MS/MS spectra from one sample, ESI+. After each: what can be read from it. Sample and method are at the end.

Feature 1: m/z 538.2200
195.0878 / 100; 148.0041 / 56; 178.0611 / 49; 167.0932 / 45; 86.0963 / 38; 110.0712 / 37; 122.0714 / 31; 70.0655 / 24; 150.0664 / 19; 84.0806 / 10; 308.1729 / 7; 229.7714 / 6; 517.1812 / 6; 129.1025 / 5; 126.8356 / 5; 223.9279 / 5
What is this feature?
Low-mass fragments fit 129.1025 C6H13N2O+, 122.0714 C6H8N3+, 110.0712 C5H8N3+, 86.0963 C5H12N+, 84.0806 C5H10N+, 70.0655 C4H8N+. Commonly read as 110.0712 (histidine immonium), 86.0963 (leucine or isoleucine immonium), 70.0655 (proline immonium), though other structures fit. Eluted at 3.8 min.

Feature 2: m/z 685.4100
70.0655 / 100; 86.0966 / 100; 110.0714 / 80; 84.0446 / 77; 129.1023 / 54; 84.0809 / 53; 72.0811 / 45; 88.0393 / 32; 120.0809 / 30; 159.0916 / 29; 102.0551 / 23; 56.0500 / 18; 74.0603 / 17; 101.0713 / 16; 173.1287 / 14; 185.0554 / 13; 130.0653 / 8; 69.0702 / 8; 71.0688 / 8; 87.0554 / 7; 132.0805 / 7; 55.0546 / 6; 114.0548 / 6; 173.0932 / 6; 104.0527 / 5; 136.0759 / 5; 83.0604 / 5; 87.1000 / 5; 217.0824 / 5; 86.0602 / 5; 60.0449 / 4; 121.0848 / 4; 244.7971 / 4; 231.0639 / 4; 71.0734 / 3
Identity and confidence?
Low-mass fragments fit 173.1287 C8H17N2O2+, 159.0916 C10H11N2+, 136.0759 C8H10NO+, 132.0805 C9H10N+, 130.0653 C9H8N+, 129.1023 C6H13N2O+, 120.0809 C8H10N+, 114.0548 C5H8NO2+, 110.0714 C5H8N3+, 102.0551 C4H8NO2+, 101.0713 C4H9N2O+, 88.0393 C3H6NO2+, 87.0554 C3H7N2O+, 86.0966 C5H12N+, 84.0809 C5H10N+, 84.0446 C4H6NO+, 74.0603 C3H8NO+, 72.0811 C4H10N+, 70.0655 C4H8N+, 69.0702 C5H9+, 56.0500 C3H6N+, 55.0546 C4H7+. Commonly read as 159.0916 (tryptophan immonium), 120.0809 (phenylalanine immonium), 110.0714 (histidine immonium), though other structures fit. Eluted at 4.0 min.

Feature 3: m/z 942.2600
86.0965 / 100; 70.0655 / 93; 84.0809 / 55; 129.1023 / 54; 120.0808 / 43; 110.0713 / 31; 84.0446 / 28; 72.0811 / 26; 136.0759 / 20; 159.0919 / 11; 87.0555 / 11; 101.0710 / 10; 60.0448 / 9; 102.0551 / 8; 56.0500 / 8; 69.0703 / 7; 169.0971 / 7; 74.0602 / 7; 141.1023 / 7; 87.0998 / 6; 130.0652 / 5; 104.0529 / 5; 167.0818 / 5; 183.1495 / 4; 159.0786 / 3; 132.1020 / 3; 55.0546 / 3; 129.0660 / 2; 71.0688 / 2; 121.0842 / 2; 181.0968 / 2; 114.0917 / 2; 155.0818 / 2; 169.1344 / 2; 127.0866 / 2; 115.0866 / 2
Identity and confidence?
Low-mass fragments fit 169.0971 C8H13N2O2+, 159.0919 C10H11N2+, 141.1023 C7H13N2O+, 136.0759 C8H10NO+, 130.0652 C9H8N+, 129.1023 C6H13N2O+, 120.0808 C8H10N+, 110.0713 C5H8N3+, 102.0551 C4H8NO2+, 101.0710 C4H9N2O+, 87.0555 C3H7N2O+, 86.0965 C5H12N+, 84.0809 C5H10N+, 84.0446 C4H6NO+, 74.0602 C3H8NO+, 72.0811 C4H10N+, 70.0655 C4H8N+, 69.0703 C5H9+, 60.0448 C2H6NO+, 56.0500 C3H6N+. Commonly read as 136.0759 (tyrosine immonium), 120.0808 (phenylalanine immonium), 110.0713 (histidine immonium), though other structures fit. Eluted at 4.4 min.

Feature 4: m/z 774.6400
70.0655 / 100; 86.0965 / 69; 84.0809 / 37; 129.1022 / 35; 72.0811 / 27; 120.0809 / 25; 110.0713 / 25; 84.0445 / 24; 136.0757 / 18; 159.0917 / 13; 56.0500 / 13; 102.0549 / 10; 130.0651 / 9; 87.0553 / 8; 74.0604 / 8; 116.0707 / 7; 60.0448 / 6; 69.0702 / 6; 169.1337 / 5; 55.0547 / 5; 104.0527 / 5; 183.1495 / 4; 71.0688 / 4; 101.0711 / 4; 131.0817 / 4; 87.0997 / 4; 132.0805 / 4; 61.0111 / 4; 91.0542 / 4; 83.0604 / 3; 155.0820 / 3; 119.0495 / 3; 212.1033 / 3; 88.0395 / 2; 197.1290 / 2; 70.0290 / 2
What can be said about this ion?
Low-mass fragments fit 169.1337 C9H17N2O+, 159.0917 C10H11N2+, 136.0757 C8H10NO+, 130.0651 C9H8N+, 129.1022 C6H13N2O+, 120.0809 C8H10N+, 116.0707 C5H10NO2+, 110.0713 C5H8N3+, 102.0549 C4H8NO2+, 87.0553 C3H7N2O+, 86.0965 C5H12N+, 84.0809 C5H10N+, 84.0445 C4H6NO+, 74.0604 C3H8NO+, 72.0811 C4H10N+, 70.0655 C4H8N+, 69.0702 C5H9+, 60.0448 C2H6NO+, 56.0500 C3H6N+, 55.0547 C4H7+. Commonly read as 136.0757 (tyrosine immonium), 120.0809 (phenylalanine immonium), 110.0713 (histidine immonium), though other structures fit. Eluted at 4.6 min.

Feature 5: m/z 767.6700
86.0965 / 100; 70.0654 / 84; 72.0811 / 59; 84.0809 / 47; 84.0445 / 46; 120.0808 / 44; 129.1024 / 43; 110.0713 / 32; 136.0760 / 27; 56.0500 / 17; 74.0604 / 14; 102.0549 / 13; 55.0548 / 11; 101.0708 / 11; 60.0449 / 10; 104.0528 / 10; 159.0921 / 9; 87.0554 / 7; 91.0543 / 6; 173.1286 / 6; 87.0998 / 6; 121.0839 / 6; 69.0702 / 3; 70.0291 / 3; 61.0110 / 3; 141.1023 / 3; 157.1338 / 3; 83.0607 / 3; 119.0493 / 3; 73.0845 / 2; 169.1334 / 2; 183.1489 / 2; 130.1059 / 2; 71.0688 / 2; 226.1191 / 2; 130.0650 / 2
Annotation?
Low-mass fragments fit 173.1286 C8H17N2O2+, 159.0921 C10H11N2+, 136.0760 C8H10NO+, 129.1024 C6H13N2O+, 120.0808 C8H10N+, 110.0713 C5H8N3+, 102.0549 C4H8NO2+, 101.0708 C4H9N2O+, 91.0543 C7H7+, 87.0554 C3H7N2O+, 86.0965 C5H12N+, 84.0809 C5H10N+, 84.0445 C4H6NO+, 74.0604 C3H8NO+, 72.0811 C4H10N+, 70.0654 C4H8N+, 60.0449 C2H6NO+, 56.0500 C3H6N+, 55.0548 C4H7+. Commonly read as 136.0760 (tyrosine immonium), 120.0808 (phenylalanine immonium), 110.0713 (histidine immonium), though other structures fit. Eluted at 4.8 min.

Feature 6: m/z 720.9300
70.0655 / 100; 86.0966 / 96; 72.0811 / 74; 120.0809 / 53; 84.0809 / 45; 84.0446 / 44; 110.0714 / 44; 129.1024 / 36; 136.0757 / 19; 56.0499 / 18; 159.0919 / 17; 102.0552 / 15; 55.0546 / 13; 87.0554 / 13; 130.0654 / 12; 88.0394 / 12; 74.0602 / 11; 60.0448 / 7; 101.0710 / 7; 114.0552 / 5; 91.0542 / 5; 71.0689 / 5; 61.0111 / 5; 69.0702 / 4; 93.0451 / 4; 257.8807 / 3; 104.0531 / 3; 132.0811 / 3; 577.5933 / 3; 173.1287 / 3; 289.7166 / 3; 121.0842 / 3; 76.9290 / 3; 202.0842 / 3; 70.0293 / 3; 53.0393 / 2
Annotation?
Low-mass fragments fit 159.0919 C10H11N2+, 136.0757 C8H10NO+, 130.0654 C9H8N+, 129.1024 C6H13N2O+, 120.0809 C8H10N+, 114.0552 C5H8NO2+, 110.0714 C5H8N3+, 102.0552 C4H8NO2+, 101.0710 C4H9N2O+, 91.0542 C7H7+, 88.0394 C3H6NO2+, 87.0554 C3H7N2O+, 86.0966 C5H12N+, 84.0809 C5H10N+, 84.0446 C4H6NO+, 74.0602 C3H8NO+, 72.0811 C4H10N+, 70.0655 C4H8N+, 60.0448 C2H6NO+, 56.0499 C3H6N+, 55.0546 C4H7+. Commonly read as 159.0919 (tryptophan immonium), 136.0757 (tyrosine immonium), 120.0809 (phenylalanine immonium), though other structures fit. Eluted at 4.8 min.

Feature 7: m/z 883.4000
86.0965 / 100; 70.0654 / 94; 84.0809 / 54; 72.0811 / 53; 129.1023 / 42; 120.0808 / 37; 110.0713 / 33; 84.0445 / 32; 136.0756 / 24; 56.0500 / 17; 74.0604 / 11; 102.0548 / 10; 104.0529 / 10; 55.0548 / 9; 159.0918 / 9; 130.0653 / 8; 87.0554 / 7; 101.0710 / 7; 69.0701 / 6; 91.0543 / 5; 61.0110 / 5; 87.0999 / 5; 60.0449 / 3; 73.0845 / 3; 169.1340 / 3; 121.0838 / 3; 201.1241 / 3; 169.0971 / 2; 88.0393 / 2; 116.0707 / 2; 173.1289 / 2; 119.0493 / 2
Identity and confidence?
Low-mass fragments fit 159.0918 C10H11N2+, 136.0756 C8H10NO+, 130.0653 C9H8N+, 129.1023 C6H13N2O+, 120.0808 C8H10N+, 110.0713 C5H8N3+, 102.0548 C4H8NO2+, 101.0710 C4H9N2O+, 91.0543 C7H7+, 87.0554 C3H7N2O+, 86.0965 C5H12N+, 84.0809 C5H10N+, 84.0445 C4H6NO+, 74.0604 C3H8NO+, 72.0811 C4H10N+, 70.0654 C4H8N+, 69.0701 C5H9+, 56.0500 C3H6N+, 55.0548 C4H7+. Commonly read as 136.0756 (tyrosine immonium), 120.0808 (phenylalanine immonium), 110.0713 (histidine immonium), though other structures fit. Eluted at 4.8 min.

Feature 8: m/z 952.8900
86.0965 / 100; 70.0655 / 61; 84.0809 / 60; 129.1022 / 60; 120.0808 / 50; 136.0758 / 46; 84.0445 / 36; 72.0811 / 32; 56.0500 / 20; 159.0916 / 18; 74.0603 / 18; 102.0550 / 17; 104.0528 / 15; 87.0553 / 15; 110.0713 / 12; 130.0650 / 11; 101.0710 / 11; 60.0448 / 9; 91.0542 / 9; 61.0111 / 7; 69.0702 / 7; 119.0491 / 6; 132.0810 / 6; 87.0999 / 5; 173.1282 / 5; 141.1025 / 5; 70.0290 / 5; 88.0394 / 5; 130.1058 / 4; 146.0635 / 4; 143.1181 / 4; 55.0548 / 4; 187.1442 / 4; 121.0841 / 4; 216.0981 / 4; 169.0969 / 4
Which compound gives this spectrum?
Low-mass fragments fit 159.0916 C10H11N2+, 141.1025 C7H13N2O+, 136.0758 C8H10NO+, 132.0810 C9H10N+, 130.0650 C9H8N+, 129.1022 C6H13N2O+, 120.0808 C8H10N+, 110.0713 C5H8N3+, 102.0550 C4H8NO2+, 101.0710 C4H9N2O+, 91.0542 C7H7+, 87.0553 C3H7N2O+, 86.0965 C5H12N+, 84.0809 C5H10N+, 84.0445 C4H6NO+, 74.0603 C3H8NO+, 72.0811 C4H10N+, 70.0655 C4H8N+, 69.0702 C5H9+, 60.0448 C2H6NO+, 56.0500 C3H6N+. Commonly read as 159.0916 (tryptophan immonium), 136.0758 (tyrosine immonium), 120.0808 (phenylalanine immonium), though other structures fit. Eluted at 4.8 min.

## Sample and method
Organism: Mus musculus
Mass spectrometer: Q Exactive
Preparation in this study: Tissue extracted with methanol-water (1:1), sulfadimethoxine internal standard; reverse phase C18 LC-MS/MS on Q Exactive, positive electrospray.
Sample: extract: methanol-water (1:1); material: liver; method: reverse phase C18, positive ESI, Q Exactive
Data set: ABX 3D Mouse Plates 1-16
Tags: 3DMouse
MassIVE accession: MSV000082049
